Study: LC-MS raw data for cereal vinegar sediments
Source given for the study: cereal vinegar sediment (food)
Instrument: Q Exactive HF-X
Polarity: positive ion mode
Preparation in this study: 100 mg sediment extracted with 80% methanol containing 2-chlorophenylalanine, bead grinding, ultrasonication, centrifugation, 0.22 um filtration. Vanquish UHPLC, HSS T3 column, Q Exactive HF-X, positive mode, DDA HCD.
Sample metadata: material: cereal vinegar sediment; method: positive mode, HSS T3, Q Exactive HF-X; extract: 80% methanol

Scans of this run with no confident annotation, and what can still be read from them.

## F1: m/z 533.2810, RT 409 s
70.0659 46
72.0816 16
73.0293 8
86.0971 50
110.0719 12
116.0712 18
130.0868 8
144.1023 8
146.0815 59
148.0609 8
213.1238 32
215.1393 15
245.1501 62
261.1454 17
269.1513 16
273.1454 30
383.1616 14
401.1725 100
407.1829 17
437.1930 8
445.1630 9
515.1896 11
Small ions: 148.0609 C5H10NO4+, 146.0815 C6H12NO3+, 144.1023 C7H14NO2+, 130.0868 C6H12NO2+, 116.0712 C5H10NO2+, 110.0719 C5H8N3+, 86.0971 C5H12N+, 73.0293 C3H5O2+, 72.0816 C4H10N+, 70.0659 C4H8N+. Formula candidates: C23H41N4O10+, score 0.17. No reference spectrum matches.

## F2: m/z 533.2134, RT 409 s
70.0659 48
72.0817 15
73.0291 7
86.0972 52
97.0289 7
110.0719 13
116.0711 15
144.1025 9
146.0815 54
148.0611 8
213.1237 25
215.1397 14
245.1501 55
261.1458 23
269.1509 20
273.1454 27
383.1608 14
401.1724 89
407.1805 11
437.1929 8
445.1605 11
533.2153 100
Neutral losses: C5H8O4 to 401.1724. Small ions: 148.0611 C5H10NO4+, 146.0815 C6H12NO3+, 144.1025 C7H14NO2+, 116.0711 C5H10NO2+, 110.0719 C5H8N3+, 97.0289 C5H5O2+, 86.0972 C5H12N+, 73.0291 C3H5O2+, 70.0659 C4H8N+. Formula candidates: C26H33N2O10+, score 0.12. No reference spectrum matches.

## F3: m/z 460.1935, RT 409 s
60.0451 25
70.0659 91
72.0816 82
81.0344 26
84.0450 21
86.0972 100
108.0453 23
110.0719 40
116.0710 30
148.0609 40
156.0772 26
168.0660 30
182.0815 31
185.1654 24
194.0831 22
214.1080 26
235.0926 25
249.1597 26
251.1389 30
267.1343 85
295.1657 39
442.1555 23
Small ions: 168.0660 C8H10NO3+, 156.0772 C6H10N3O2+, 148.0609 C5H10NO4+, 116.0710 C5H10NO2+, 110.0719 C5H8N3+, 108.0453 C6H6NO+, 86.0972 C5H12N+, 84.0450 C4H6NO+, 81.0344 C5H5O+, 72.0816 C4H10N+, 70.0659 C4H8N+, 60.0451 C2H6NO+. Formula candidates: C20H26N7O6+, score 0.21. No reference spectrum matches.

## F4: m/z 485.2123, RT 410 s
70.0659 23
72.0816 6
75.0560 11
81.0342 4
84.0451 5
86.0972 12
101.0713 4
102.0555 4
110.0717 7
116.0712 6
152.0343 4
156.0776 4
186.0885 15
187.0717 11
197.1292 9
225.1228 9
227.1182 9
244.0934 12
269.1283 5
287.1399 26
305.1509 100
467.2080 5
Likely formula C22H32N2O10 ([M+H]+, ion C22H33N2O10+). Confidence 0.72.
Peaks: 305.1509 C16H21N2O4+; 287.1399 C16H19N2O3+; 227.1182 C14H15N2O+; 197.1292 C10H17N2O2+; 187.0717 C7H11N2O4+; 152.0343 C7H6NO3+; 116.0712 C5H10NO2+; 86.0972 C5H12N+; 84.0451 C4H6NO+; 81.0342 C5H5O+; 75.0560 C2H7N2O+; 72.0816 C4H10N+; 70.0659 C4H8N+

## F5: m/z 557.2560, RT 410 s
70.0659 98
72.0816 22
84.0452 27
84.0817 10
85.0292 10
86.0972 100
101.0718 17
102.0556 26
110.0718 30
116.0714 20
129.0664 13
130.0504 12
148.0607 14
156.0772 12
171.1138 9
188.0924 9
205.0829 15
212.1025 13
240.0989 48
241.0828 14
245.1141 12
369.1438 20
Small ions: 171.1138 C8H15N2O2+, 156.0772 C6H10N3O2+, 130.0504 C5H8NO3+, 129.0664 C5H9N2O2+, 116.0714 C5H10NO2+, 110.0718 C5H8N3+, 102.0556 C4H8NO2+, 101.0718 C4H9N2O+, 86.0972 C5H12N+, 85.0292 C4H5O2+, 84.0817 C5H10N+, 84.0452 C4H6NO+, 72.0816 C4H10N+, 70.0659 C4H8N+. Formula candidates: C23H37N6O10+, score 0.13. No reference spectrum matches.

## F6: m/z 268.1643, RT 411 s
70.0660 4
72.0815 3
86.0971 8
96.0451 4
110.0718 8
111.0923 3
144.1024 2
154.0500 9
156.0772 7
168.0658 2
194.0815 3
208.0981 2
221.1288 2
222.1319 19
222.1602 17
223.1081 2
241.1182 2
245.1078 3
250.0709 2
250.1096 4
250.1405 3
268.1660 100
Neutral losses: CH2O2 to 222.1602. Small ions: 168.0658 C8H10NO3+, 156.0772 C6H10N3O2+, 144.1024 C7H14NO2+, 111.0923 C6H11N2+, 110.0718 C5H8N3+, 96.0451 C5H6NO+, 86.0971 C5H12N+, 72.0815 C4H10N+, 70.0660 C4H8N+. No formula scored well. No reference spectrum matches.

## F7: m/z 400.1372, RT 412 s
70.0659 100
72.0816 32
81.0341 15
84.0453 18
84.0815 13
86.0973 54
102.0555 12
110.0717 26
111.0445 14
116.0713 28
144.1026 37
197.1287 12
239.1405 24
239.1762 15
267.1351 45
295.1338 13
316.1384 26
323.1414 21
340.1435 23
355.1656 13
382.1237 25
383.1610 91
Small ions: 144.1026 C7H14NO2+, 116.0713 C5H10NO2+, 111.0445 C6H7O2+, 110.0717 C5H8N3+, 102.0555 C4H8NO2+, 86.0973 C5H12N+, 84.0815 C5H10N+, 84.0453 C4H6NO+, 81.0341 C5H5O+, 72.0816 C4H10N+, 70.0659 C4H8N+. No formula scored well. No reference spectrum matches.

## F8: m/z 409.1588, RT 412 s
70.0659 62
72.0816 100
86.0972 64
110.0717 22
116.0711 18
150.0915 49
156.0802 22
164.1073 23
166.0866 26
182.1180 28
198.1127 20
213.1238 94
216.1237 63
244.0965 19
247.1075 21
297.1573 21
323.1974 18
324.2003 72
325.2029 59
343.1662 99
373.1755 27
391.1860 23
Neutral losses: C6H10O5 to 247.1075. Small ions: 164.1073 C10H14NO+, 150.0915 C9H12NO+, 116.0711 C5H10NO2+, 110.0717 C5H8N3+, 86.0972 C5H12N+, 72.0816 C4H10N+, 70.0659 C4H8N+. No formula scored well. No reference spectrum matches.

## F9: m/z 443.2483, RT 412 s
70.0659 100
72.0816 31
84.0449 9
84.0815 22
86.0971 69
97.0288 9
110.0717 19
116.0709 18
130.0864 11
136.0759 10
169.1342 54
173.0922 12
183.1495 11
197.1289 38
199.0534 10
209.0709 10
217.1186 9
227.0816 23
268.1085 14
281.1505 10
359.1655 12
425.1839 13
Small ions: 169.1342 C9H17N2O+, 136.0759 C8H10NO+, 130.0864 C6H12NO2+, 116.0709 C5H10NO2+, 110.0717 C5H8N3+, 97.0288 C5H5O2+, 86.0971 C5H12N+, 84.0815 C5H10N+, 84.0449 C4H6NO+, 72.0816 C4H10N+, 70.0659 C4H8N+. No formula scored well. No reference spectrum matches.

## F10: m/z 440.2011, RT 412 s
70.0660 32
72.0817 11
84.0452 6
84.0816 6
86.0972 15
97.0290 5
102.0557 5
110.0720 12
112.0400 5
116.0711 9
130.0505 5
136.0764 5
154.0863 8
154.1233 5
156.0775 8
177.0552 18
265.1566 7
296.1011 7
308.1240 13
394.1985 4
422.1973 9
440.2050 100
Neutral losses: CH2O2 to 394.1985. Small ions: 156.0775 C6H10N3O2+, 154.1233 C9H16NO+, 136.0764 C8H10NO+, 130.0505 C5H8NO3+, 116.0711 C5H10NO2+, 112.0400 C5H6NO2+, 110.0720 C5H8N3+, 102.0557 C4H8NO2+, 97.0290 C5H5O2+, 86.0972 C5H12N+, 84.0816 C5H10N+, 84.0452 C4H6NO+, 70.0660 C4H8N+. Formula candidates: C20H30N3O8+, score 0.12. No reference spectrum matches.

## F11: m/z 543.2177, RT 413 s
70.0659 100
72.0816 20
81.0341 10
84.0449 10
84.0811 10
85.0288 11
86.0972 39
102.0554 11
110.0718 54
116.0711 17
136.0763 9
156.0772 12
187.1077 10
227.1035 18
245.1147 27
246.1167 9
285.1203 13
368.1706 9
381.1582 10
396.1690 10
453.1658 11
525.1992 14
Small ions: 156.0772 C6H10N3O2+, 136.0763 C8H10NO+, 116.0711 C5H10NO2+, 110.0718 C5H8N3+, 102.0554 C4H8NO2+, 86.0972 C5H12N+, 85.0288 C4H5O2+, 84.0811 C5H10N+, 84.0449 C4H6NO+, 81.0341 C5H5O+, 72.0816 C4H10N+, 70.0659 C4H8N+. No formula scored well. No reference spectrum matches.

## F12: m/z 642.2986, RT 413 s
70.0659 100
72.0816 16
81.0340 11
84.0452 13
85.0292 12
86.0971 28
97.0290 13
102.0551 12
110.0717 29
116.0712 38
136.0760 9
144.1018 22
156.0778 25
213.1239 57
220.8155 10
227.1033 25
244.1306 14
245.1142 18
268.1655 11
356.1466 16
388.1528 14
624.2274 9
Small ions: 156.0778 C6H10N3O2+, 136.0760 C8H10NO+, 116.0712 C5H10NO2+, 110.0717 C5H8N3+, 102.0551 C4H8NO2+, 97.0290 C5H5O2+, 86.0971 C5H12N+, 85.0292 C4H5O2+, 84.0452 C4H6NO+, 81.0340 C5H5O+, 72.0816 C4H10N+, 70.0659 C4H8N+. No formula scored well. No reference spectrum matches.

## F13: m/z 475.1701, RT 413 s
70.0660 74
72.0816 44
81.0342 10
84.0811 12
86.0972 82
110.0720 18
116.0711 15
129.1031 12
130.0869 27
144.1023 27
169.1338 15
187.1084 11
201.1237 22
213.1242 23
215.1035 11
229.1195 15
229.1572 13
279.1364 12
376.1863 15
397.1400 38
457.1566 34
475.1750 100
Small ions: 144.1023 C7H14NO2+, 130.0869 C6H12NO2+, 129.1031 C6H13N2O+, 116.0711 C5H10NO2+, 110.0720 C5H8N3+, 86.0972 C5H12N+, 84.0811 C5H10N+, 81.0342 C5H5O+, 72.0816 C4H10N+, 70.0660 C4H8N+. No formula scored well. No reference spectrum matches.

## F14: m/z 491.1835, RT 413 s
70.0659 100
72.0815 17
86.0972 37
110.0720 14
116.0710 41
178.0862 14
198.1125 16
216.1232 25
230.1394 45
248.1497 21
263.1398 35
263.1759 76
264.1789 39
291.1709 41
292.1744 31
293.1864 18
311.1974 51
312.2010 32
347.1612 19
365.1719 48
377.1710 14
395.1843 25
Small ions: 116.0710 C5H10NO2+, 110.0720 C5H8N3+, 86.0972 C5H12N+, 72.0815 C4H10N+, 70.0659 C4H8N+. No formula scored well. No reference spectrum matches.

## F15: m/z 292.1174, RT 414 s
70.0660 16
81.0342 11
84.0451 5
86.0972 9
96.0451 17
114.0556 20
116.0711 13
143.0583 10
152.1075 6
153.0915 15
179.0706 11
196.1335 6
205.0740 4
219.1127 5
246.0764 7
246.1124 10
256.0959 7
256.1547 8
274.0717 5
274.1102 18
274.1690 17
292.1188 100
Tentative composition C15H18NO5+. This scan alone may not settle the call. Confidence 0.90.
Peaks: 292.1188 precursor; 246.0764 C13H12NO4+ loss of C2H6O; 205.0740 C11H11NO3+•; 179.0706 C10H11O3+; 153.0915 C9H13O2+; 152.1075 C9H14NO+; 116.0711 C5H10NO2+; 114.0556 C5H8NO2+; 96.0451 C5H6NO+; 86.0972 C5H12N+; 84.0451 C4H6NO+; 81.0342 C5H5O+; 70.0660 C4H8N+

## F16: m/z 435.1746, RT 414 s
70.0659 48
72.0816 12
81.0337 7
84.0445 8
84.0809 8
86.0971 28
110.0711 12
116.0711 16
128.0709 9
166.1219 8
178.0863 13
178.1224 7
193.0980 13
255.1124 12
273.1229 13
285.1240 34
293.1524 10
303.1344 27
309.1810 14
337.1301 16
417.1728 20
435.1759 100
Neutral losses: C5H8O4 to 303.1344, C6H10O5 to 273.1229, C6H12O6 to 255.1124. Small ions: 128.0709 C6H10NO2+, 116.0711 C5H10NO2+, 86.0971 C5H12N+, 84.0809 C5H10N+, 84.0445 C4H6NO+, 81.0337 C5H5O+, 72.0816 C4H10N+, 70.0659 C4H8N+. No formula scored well. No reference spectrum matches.

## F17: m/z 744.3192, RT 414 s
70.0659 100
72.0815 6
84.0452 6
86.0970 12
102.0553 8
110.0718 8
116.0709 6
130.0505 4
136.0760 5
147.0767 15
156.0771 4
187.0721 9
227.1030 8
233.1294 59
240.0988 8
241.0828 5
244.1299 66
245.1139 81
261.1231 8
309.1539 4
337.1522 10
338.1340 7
Small ions: 147.0767 C5H11N2O3+, 116.0709 C5H10NO2+, 110.0718 C5H8N3+, 102.0553 C4H8NO2+, 86.0970 C5H12N+, 84.0452 C4H6NO+, 72.0815 C4H10N+, 70.0659 C4H8N+. No formula scored well. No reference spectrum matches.

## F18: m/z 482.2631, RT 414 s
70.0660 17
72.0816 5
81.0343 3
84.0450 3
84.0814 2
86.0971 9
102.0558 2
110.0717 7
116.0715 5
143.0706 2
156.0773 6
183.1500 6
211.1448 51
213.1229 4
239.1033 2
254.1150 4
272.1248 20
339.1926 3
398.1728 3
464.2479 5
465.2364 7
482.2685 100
Small ions: 156.0773 C6H10N3O2+, 116.0715 C5H10NO2+, 110.0717 C5H8N3+, 86.0971 C5H12N+, 84.0450 C4H6NO+, 81.0343 C5H5O+, 72.0816 C4H10N+, 70.0660 C4H8N+. Formula candidates: C27H36N3O5+, score 0.25. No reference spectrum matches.

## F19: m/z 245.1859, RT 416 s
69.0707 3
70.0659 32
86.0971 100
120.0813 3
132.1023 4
[M+H]+ of C12H24N2O3; a weak lead is H-Leu-Ile-OH, CCC(C)C(NC(=O)C(N)CC(C)C)C(=O)O or something close to it. Confidence 0.57.
Peaks: 86.0971 C5H12N+; 70.0659 C4H8N+

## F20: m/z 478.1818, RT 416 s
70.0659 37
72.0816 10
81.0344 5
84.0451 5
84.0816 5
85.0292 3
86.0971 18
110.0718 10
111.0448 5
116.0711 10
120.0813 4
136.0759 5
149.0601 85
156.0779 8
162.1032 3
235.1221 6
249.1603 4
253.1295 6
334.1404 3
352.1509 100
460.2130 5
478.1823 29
Tentative composition C22H28N3O9+. Confidence 0.53.
Peaks: 478.1823 precursor; 352.1509 C16H22N3O6+; 253.1295 C10H21O7+; 156.0779 C6H10N3O2+; 149.0601 C9H9O2+; 136.0759 C8H10NO+; 116.0711 C5H10NO2+; 111.0448 C6H7O2+; 110.0718 C5H8N3+; 86.0971 C5H12N+; 84.0816 C5H10N+; 84.0451 C4H6NO+; 81.0344 C5H5O+; 72.0816 C4H10N+; 70.0659 C4H8N+

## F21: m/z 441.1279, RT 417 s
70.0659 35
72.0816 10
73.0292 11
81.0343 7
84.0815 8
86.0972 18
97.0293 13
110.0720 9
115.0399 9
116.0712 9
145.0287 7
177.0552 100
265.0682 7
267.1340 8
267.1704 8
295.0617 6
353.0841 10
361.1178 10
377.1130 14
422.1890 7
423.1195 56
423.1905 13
Neutral losses: H2O to 423.1195, CH2O2 + H2O to 377.1130. Small ions: 116.0712 C5H10NO2+, 115.0399 C5H7O3+, 110.0720 C5H8N3+, 97.0293 C5H5O2+, 86.0972 C5H12N+, 84.0815 C5H10N+, 81.0343 C5H5O+, 73.0292 C3H5O2+, 72.0816 C4H10N+, 70.0659 C4H8N+. Formula candidates: C14H25N4O10S+, score 0.33; C17H22ClN6O6+, score 0.17; C21H18N6NaO4+, score 0.09. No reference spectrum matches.

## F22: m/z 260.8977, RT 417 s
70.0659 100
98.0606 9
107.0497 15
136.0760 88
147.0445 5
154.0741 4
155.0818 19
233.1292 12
No formula scored well. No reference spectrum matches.
